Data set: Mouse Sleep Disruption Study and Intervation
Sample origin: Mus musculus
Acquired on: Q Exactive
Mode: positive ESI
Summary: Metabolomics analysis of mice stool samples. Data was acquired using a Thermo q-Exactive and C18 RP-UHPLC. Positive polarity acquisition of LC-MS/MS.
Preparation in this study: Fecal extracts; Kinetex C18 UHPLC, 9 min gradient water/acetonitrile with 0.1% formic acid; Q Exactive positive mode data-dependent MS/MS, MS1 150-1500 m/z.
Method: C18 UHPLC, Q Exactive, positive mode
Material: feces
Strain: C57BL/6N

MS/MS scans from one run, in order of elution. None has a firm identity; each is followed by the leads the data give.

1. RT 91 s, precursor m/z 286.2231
70.0654/53 [C4H8N+]
72.0811/30 [C4H10N+]
84.0810/10 [C5H10N+]
86.0965/38 [C5H12N+]
110.0709/6 [C5H8N3+ (C8H20N2O2 lost)]
114.1026/69 [C5H12N3+ (C8H16N2O2 lost)]
116.0705/97 [C5H10NO2+ (C8H18N4 lost)]
127.0864/27 [C6H11N2O+ (C7H17N3O lost)]
128.1067/40 [C7H14NO+ (C6H14N4O lost)]
142.0861/7 [C7H12NO2+ (C6H16N4 lost)]
142.1225/22 [C8H16NO+ (C5H12N4O lost)]
143.1178/33 [C7H15N2O+ (C6H13N3O lost)]
144.1018/7 [C7H14NO2+ (C6H14N4 lost)]
155.0817/13 [C7H11N2O2+ (C6H17N3 lost)]
156.1018/6 [C8H14NO2+ (C5H14N4 lost)]
264.0174/11
282.0272/20
286.2231/100 [C13H28N5O2+ precursor]
Annotation: Likely formula C13H27N5O2 ([M+H]+, ion C13H28N5O2+). Class: Carboxylic acids and derivatives. Estimated probability 0.71.

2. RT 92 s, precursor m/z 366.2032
70.0654/21 [C4H8N+]
72.0811/70 [C4H10N+]
74.0602/5 [C3H8NO+]
84.0809/16 [C5H10N+]
86.0965/40 [C5H12N+]
110.0712/10 [C5H8N3+]
116.0703/9 [C5H10NO2+]
120.0808/100 [C8H10N+]
121.0842/9
129.1023/16 [C6H13N2O+]
136.0755/33 [C8H10NO+]
162.0555/5 [C9H8NO2+]
173.1280/5 [C8H17N2O2+ (C10H11NO3 lost)]
203.0811/5 [C11H11N2O2+ (C7H17NO3 lost)]
219.1495/48 [C13H19N2O+ (C5H9NO4 lost)]
247.1448/14 [C14H19N2O2+ (C4H9NO3 lost)]
249.1233/14 [C13H17N2O3+ (C5H11NO2 lost)]
249.1595/10 [C14H21N2O2+ (C4H7NO3 lost)]
Annotation: Tentatively Val-Phe-Thr, CC(C)C(N)C(=O)NC(Cc1ccccc1)C(=O)NC(C(=O)O)C(C)O or a related isomer (C18H27N3O5, [M+H]+). Class: Polypeptides. Estimated probability 0.70.
Possible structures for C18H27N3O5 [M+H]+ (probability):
  Val-Phe-Thr, CC(C)C(N)C(=O)NC(Cc1ccccc1)C(=O)NC(C(=O)O)C(C)O (70%)
  other (30%)

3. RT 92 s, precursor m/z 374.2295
70.0654/7 [C4H8N+]
72.0811/5 [C4H10N+]
84.0444/4
84.0810/7 [C5H10N+]
86.0965/100 [C5H12N+]
87.0998/6
116.0706/4 [C5H10NO2+]
129.1021/6 [C6H13N2O+]
148.0603/12 [C5H10NO4+]
199.1803/41 [C11H23N2O+ (C6H9NO5 lost)]
200.1839/6
227.1751/16 [C12H23N2O2+ (C5H9NO4 lost)]
261.1441/10 [C11H21N2O5+ (C6H11NO lost)]
Annotation: Tentatively Ile-Ile-Glu, CCC(C)C(N)C(=O)NC(C(=O)NC(CCC(=O)O)C(=O)O)C(C)CC or a related isomer (C17H31N3O6, [M+H]+). Estimated probability 0.51.
Possible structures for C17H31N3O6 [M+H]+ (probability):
  Ile-Ile-Glu, CCC(C)C(N)C(=O)NC(C(=O)NC(CCC(=O)O)C(=O)O)C(C)CC (17%)
  Leu-Leu-Glu, CC(C)CC(N)C(=O)NC(CC(C)C)C(=O)NC(CCC(=O)O)C(=O)O (10%)
  Ile-Leu-Glu, CCC(C)C(N)C(=O)NC(CC(C)C)C(=O)NC(CCC(=O)O)C(=O)O (7%)
  Leu-Ile-Glu, CCC(C)C(NC(=O)C(N)CC(C)C)C(=O)NC(CCC(=O)O)C(=O)O (5%)
  other (61%)

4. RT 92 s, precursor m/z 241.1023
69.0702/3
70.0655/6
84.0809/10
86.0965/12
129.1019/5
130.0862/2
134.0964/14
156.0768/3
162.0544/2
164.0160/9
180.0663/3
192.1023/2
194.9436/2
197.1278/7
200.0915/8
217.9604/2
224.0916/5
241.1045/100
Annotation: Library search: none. No formula scored well. Fragments with one fitting formula: 134.0964 C9H12N+, 86.0965 C5H12N+, 84.0809 C5H10N+, 70.0655 C4H8N+, 69.0702 C5H9+. Possible markers: 86.0965 (leucine or isoleucine immonium), 84.0809 (lysine or pipecolate immonium), 70.0655 (proline immonium).

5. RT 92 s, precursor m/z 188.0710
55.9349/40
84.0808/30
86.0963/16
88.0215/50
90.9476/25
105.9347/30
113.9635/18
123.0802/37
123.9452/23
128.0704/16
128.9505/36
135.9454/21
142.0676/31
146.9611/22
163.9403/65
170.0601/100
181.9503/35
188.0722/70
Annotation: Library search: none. No formula scored well. Mass differences fit H2O to 170.0601.

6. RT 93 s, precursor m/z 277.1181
70.0655/13 [C4H8N+]
72.0811/7 [C4H10N+]
84.0809/14 [C5H10N+ (C9H7NO4 lost)]
85.0285/10 [C4H5O2+ (C10H12N2O2 lost)]
86.0966/17 [C5H12N+ (C9H5NO4 lost)]
116.0707/4 [C5H10NO2+ (C9H7NO2 lost)]
141.0657/10 [C6H9N2O2+ (C8H8O2 lost)]
144.0803/7 [C10H10N+ (C4H7NO4 lost)]
147.0552/100 [C8H7N2O+ (C6H10O3 lost)]
148.0583/9
162.0553/10 [C9H8NO2+ (C5H9NO2 lost)]
186.0913/23 [C12H12NO+ (C2H5NO3 lost)]
230.0818/9 [C13H12NO3+ (CH5NO lost)]
232.1085/5
236.0224/7
254.0342/7
260.1036/27
277.1172/10 [C14H17N2O4+ precursor]
Annotation: Likely formula C14H16N2O4 ([M+H]+, ion C14H17N2O4+). Estimated probability 0.80.

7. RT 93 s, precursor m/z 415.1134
70.0653/4 [C4H8N+]
72.0810/2
86.0965/3
162.0549/100 [C9H8NO2+]
163.0586/10
190.0497/12 [C10H8NO3+]
208.0603/100 [C10H10NO4+]
209.0638/11
Annotation: Best ion formula, uncertain: C20H19N2O8+. Estimated probability 0.71.

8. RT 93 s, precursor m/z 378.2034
70.0654/46 [C4H8N+]
72.0810/21 [C4H10N+]
74.0602/9 [C3H8NO+]
84.0808/13 [C5H10N+]
86.0964/18 [C5H12N+]
116.0705/71 [C5H10NO2+]
120.0807/15 [C8H10N+]
136.0756/100 [C8H10NO+]
137.0788/10
147.0440/9 [C9H7O2+]
162.0546/8 [C9H8NO2+]
169.1335/18 [C9H17N2O+]
235.1439/14 [C13H19N2O2+ (C6H9NO3 lost)]
246.1114/15 [C14H16NO3+ (C5H12N2O2 lost)]
263.1391/53 [C14H19N2O3+ (C5H9NO2 lost)]
279.1330/23 [C14H19N2O4+ (C5H9NO lost)]
282.1413/15
378.2056/8 [C19H28N3O5+ precursor]
Annotation: Tentatively Val-Tyr-Pro, CC(C)C(N)C(=O)NC(Cc1ccc(O)cc1)C(=O)N1CCCC1C(=O)O or a related isomer (C19H27N3O5, [M+H]+). Estimated probability 0.51.
Possible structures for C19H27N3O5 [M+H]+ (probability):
  Val-Tyr-Pro, CC(C)C(N)C(=O)NC(Cc1ccc(O)cc1)C(=O)N1CCCC1C(=O)O (7%)
  Tyr-Val-Pro, CC(C)C(NC(=O)C(N)Cc1ccc(O)cc1)C(=O)N1CCCC1C(=O)O (7%)
  other (86%)
